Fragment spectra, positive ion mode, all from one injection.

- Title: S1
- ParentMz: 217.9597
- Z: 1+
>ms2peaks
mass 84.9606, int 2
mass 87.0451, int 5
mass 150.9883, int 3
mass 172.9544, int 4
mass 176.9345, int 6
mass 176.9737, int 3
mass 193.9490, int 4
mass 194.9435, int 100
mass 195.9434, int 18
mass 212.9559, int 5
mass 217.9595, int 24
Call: Reads as inorganic or metal-containing ion. (p = 0.80). Observed at 0.6 min.

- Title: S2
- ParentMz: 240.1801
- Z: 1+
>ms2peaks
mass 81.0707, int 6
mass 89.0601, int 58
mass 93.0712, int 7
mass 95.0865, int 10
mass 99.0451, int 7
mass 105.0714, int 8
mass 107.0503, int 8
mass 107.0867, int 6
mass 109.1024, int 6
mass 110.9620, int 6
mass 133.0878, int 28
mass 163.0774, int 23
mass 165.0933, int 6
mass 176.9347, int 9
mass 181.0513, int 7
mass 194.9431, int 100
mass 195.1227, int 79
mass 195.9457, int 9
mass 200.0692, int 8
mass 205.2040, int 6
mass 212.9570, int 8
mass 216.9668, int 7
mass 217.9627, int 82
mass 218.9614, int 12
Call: Likely formula C10H22O5 ([M+NH4]+, ion C10H26NO5+). Some main peaks are unassigned, so the spectrum may be mixed. Observed at 1.7 min.

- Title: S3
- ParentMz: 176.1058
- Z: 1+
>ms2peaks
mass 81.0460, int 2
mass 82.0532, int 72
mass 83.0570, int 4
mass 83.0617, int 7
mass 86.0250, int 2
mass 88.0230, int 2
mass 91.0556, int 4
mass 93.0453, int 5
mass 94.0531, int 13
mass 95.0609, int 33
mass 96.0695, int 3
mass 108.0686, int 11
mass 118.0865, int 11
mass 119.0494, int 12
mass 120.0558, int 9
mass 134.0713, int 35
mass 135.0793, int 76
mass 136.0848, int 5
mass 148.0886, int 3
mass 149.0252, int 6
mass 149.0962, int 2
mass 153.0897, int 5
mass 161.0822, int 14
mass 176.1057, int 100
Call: Small ions: 134.0713 C7H8N3+, 120.0558 C6H6N3+. Observed at 4.4 min.

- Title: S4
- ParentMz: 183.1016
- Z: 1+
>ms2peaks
mass 81.0712, int 12
mass 83.0867, int 7, annotation C6H11+
mass 84.9603, int 18
mass 90.9488, int 7
mass 93.0703, int 13, annotation C7H9+
mass 95.0496, int 30, annotation C6H7O+
mass 95.0860, int 20, annotation C7H11+
mass 97.0654, int 14, annotation C6H9O+
mass 99.0445, int 14, annotation C5H7O2+
mass 107.0868, int 4
mass 109.1025, int 10
mass 113.9639, int 100
mass 119.0868, int 7, annotation C9H11+
mass 123.0443, int 44, annotation C7H7O2+
mass 123.0807, int 28, annotation C8H11O+
mass 125.0600, int 35, annotation C7H9O2+
mass 131.9744, int 47
mass 137.0609, int 4
mass 137.0959, int 18, annotation C9H13O+
mass 140.0484, int 12
mass 141.9588, int 16
mass 147.0815, int 6, annotation C10H11O+
mass 153.0545, int 29, annotation C8H9O3+
mass 155.0699, int 15, annotation C8H11O3+
mass 155.9758, int 7
mass 159.9691, int 24
mass 165.0909, int 29, annotation C10H13O2+
mass 183.1034, int 10, annotation precursor
Call: Likely formula C10H14O3 ([M+H]+, ion C10H15O3+). (p = 0.80). Observed at 4.5 min.

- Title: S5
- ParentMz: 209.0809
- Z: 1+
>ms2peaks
mass 84.9612, int 36
mass 93.0710, int 7, annotation C7H9+
mass 95.0507, int 16
mass 95.0867, int 7, annotation C7H11+
mass 97.9923, int 12
mass 99.0446, int 24, annotation C5H7O2+
mass 105.0338, int 49, annotation C7H5O+
mass 105.0712, int 6
mass 107.0870, int 14
mass 109.0660, int 7, annotation C7H9O+
mass 109.1028, int 15
mass 119.0869, int 7
mass 121.0663, int 13
mass 121.1027, int 13
mass 123.0819, int 15
mass 125.0969, int 7, annotation C8H13O+
mass 133.1029, int 13
mass 143.9980, int 6
mass 149.0597, int 100, annotation C9H9O2+
mass 149.0978, int 6
mass 150.0679, int 19, annotation C9H10O2+•
mass 151.1137, int 17
mass 153.0920, int 9, annotation C9H13O2+
mass 163.9880, int 6
mass 168.0791, int 15, annotation C9H12O3+•
mass 177.0549, int 25, annotation C10H9O3+
mass 191.0721, int 6
mass 209.0838, int 14, annotation precursor
Call: Likely formula C11H12O4 ([M+H]+, ion C11H13O4+). (p = 0.81). Observed at 4.6 min.
Ranked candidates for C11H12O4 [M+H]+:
  methyl 2-methoxy-3-oxo-3-phenylpropanoate, COC(=O)C(OC)C(=O)c1ccccc1, p=7%
  3,3-dimethoxy-1-phenylpropane-1,2-dione, COC(OC)C(=O)C(=O)c1ccccc1, p=4%
  none of these, p=89%

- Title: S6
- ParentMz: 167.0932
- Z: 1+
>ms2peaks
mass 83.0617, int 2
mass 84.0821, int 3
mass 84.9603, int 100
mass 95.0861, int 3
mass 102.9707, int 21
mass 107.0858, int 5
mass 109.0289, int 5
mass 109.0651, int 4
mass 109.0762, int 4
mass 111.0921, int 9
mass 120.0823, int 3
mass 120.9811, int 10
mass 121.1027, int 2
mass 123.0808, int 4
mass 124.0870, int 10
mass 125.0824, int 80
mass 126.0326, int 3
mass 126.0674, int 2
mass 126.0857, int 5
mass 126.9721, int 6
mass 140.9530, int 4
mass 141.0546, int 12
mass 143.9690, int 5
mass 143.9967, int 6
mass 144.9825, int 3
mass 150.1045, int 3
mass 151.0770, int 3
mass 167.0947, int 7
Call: Best ion formula, uncertain: C7H11N4O+. The call may need more than this one scan. Some main peaks are unassigned, so the spectrum may be mixed. Observed at 4.7 min.

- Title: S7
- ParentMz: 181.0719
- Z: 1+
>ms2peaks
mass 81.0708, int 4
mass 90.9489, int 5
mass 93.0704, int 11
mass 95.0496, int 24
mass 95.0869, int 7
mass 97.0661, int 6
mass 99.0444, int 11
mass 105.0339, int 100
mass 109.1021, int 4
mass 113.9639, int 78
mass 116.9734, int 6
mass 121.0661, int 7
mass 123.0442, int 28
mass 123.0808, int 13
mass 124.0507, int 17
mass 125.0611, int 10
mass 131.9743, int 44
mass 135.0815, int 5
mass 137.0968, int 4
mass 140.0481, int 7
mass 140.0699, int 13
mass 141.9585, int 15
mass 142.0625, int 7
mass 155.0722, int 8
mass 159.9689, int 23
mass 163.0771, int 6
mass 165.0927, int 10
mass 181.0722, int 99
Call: Best ion formula, uncertain: C7H9N4O2+. The call may need more than this one scan. Observed at 5.0 min.

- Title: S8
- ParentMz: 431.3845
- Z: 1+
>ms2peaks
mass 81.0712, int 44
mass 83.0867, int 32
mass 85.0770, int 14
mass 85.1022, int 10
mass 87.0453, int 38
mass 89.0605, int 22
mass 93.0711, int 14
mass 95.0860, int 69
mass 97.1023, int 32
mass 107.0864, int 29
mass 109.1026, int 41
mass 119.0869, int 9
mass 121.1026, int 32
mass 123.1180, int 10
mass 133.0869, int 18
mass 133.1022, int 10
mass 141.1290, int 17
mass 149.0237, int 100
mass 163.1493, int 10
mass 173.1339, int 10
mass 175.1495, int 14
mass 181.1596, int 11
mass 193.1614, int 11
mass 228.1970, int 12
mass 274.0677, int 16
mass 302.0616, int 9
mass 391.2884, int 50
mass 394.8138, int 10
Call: Small ions: 133.1022 C10H13+, 133.0869 C6H13O3+, 107.0864 C8H11+, 95.0860 C7H11+, 89.0605 C4H9O2+, 85.0770 C4H9N2+. Observed at 5.8 min.

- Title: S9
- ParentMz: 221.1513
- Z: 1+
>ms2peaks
mass 85.0766, int 29, annotation C4H9N2+
mass 95.0609, int 22, annotation C5H7N2+
mass 97.0766, int 45, annotation C5H9N2+
mass 98.0727, int 17
mass 109.0765, int 27, annotation C6H9N2+
mass 110.0718, int 47, annotation C5H8N3+
mass 111.0921, int 37, annotation C6H11N2+
mass 112.0873, int 100, annotation C5H10N3+
mass 122.0716, int 25, annotation C6H8N3+
mass 124.0873, int 23, annotation C6H10N3+
mass 134.0729, int 19
mass 136.0869, int 38, annotation C7H10N3+
mass 137.0838, int 36
mass 138.1026, int 70, annotation C7H12N3+
mass 139.0993, int 17
mass 151.1000, int 20
mass 162.1050, int 21
mass 163.0977, int 41, annotation C8H11N4+
mass 164.1207, int 27
mass 176.0932, int 30, annotation C8H10N5+
mass 177.1136, int 28
mass 178.1114, int 20
mass 179.0932, int 24
mass 179.1315, int 33
mass 180.1270, int 19
mass 198.9809, int 16
mass 204.1279, int 24
mass 221.1520, int 67, annotation precursor
Call: Likely formula C10H16N6 ([M+H]+, ion C10H17N6+). (p = 0.81). Observed at 6.0 min.

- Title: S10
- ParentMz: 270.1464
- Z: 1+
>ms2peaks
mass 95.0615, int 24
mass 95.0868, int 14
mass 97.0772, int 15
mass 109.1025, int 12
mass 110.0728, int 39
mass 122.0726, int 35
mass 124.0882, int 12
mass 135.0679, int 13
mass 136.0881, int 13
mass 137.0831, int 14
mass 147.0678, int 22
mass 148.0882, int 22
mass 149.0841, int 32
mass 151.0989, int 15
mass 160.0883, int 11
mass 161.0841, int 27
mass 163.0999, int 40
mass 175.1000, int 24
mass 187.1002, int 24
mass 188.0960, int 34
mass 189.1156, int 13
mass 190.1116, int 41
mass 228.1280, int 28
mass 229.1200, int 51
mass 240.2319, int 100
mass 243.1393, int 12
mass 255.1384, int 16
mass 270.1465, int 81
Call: Mass differences fit C6H10O4 to 124.0882. Observed at 6.4 min.

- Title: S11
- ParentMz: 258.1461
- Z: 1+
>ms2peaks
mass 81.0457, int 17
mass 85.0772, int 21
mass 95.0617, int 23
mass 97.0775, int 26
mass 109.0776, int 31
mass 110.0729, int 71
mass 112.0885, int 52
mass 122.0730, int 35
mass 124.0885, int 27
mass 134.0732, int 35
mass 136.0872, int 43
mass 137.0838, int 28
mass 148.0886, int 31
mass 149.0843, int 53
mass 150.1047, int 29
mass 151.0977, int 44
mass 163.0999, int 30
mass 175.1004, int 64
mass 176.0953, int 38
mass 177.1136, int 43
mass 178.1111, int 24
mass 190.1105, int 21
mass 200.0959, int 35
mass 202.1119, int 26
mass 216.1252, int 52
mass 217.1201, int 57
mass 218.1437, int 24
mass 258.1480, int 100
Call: Best ion formula, uncertain: C12H16N7+. This ion alone may not settle the call. Some main peaks are unassigned, so the spectrum may be mixed. Observed at 6.9 min.

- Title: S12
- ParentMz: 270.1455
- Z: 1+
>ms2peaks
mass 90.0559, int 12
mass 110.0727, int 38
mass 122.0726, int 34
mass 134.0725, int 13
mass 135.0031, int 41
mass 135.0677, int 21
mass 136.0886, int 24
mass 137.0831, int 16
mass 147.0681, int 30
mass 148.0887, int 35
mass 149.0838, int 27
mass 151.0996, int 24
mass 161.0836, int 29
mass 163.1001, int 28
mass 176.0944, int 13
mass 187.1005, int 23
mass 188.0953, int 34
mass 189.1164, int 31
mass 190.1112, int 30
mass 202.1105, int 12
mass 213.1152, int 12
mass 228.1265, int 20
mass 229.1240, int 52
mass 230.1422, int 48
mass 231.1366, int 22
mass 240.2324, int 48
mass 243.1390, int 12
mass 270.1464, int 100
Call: Small ions: 90.0559 C3H8NO2+. Observed at 7.0 min.

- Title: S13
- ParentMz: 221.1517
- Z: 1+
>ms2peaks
mass 83.0617, int 15
mass 85.0775, int 15
mass 95.0610, int 19, annotation C5H7N2+
mass 97.0765, int 29, annotation C5H9N2+
mass 109.0764, int 23, annotation C6H9N2+
mass 110.0717, int 39, annotation C5H8N3+
mass 111.0934, int 34
mass 112.0873, int 100, annotation C5H10N3+
mass 122.0715, int 25, annotation C6H8N3+
mass 124.0872, int 26, annotation C6H10N3+
mass 134.0729, int 15
mass 135.0683, int 14
mass 136.0870, int 33, annotation C7H10N3+
mass 137.0822, int 33, annotation C6H9N4+
mass 138.1027, int 43, annotation C7H12N3+
mass 140.9636, int 15
mass 151.1000, int 16
mass 157.0081, int 32
mass 158.9744, int 15
mass 162.1050, int 18
mass 163.0976, int 33, annotation C8H11N4+
mass 164.1205, int 21
mass 171.9954, int 21
mass 176.0931, int 23, annotation C8H10N5+
mass 177.1135, int 30
mass 179.1318, int 30
mass 204.1243, int 22, annotation C10H14N5+
mass 221.1526, int 51, annotation precursor
Call: Likely formula C10H16N6 ([M+H]+, ion C10H17N6+). A better scan would help confirm this. (p = 0.78). Observed at 7.3 min.

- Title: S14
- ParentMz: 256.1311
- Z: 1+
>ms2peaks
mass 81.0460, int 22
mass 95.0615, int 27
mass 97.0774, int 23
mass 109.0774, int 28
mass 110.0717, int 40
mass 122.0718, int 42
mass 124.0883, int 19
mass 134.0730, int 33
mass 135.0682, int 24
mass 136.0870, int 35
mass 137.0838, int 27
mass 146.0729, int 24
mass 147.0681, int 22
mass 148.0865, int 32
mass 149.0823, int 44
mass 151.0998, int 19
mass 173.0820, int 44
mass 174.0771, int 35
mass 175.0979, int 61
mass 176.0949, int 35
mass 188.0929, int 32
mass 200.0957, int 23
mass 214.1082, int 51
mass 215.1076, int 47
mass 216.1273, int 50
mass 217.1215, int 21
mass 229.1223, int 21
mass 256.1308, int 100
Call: Mass differences fit C5H8O4 to 124.0883. Small ions: 136.0870 C7H10N3+, 110.0717 C5H8N3+. Observed at 7.3 min.

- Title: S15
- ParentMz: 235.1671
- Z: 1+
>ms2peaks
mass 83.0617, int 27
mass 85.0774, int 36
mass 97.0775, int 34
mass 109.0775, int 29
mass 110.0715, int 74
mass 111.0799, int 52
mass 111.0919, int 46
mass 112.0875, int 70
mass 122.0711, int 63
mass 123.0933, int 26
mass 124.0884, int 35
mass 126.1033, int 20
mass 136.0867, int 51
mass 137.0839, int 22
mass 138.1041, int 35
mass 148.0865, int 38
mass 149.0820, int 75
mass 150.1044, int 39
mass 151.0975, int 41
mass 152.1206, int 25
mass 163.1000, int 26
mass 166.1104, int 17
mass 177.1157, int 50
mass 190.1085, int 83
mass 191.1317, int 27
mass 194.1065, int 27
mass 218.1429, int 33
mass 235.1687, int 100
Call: Small ions: 136.0867 C7H10N3+, 122.0711 C6H8N3+, 110.0715 C5H8N3+. Observed at 7.5 min.

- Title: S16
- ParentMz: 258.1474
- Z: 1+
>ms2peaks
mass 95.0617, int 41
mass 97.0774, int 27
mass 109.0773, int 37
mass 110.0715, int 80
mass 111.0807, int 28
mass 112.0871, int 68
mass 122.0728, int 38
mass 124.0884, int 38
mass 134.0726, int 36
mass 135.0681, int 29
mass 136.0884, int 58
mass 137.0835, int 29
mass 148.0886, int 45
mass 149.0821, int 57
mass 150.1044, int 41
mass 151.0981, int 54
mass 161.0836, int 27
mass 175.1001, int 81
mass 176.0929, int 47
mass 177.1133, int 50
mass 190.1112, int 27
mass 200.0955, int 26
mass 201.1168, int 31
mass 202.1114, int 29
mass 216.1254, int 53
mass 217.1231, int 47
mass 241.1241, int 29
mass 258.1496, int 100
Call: Small ions: 151.0981 C7H11N4+, 112.0871 C5H10N3+, 111.0807 C7H11O+, 110.0715 C5H8N3+. Observed at 7.5 min.

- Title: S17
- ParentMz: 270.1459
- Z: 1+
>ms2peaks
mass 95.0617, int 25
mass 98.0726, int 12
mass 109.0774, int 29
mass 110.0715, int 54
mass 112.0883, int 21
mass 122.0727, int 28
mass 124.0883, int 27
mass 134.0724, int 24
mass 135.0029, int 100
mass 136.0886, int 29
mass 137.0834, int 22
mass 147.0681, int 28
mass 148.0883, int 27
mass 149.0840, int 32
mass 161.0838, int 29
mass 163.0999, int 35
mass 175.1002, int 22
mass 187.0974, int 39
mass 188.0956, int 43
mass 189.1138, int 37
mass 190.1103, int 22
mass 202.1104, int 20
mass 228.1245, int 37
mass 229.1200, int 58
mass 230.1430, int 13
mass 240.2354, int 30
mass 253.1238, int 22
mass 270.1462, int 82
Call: Mass differences fit C6H10O4 to 124.0883. Small ions: 110.0715 C5H8N3+. Observed at 7.6 min.

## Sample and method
Listed for the study as a whole: Homo sapiens, environmental samples
Mass spectrometer: Orbitrap (Q-Exactive)
Preparation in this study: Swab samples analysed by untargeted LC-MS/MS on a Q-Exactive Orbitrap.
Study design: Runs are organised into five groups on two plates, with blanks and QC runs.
Material: swab
MassIVE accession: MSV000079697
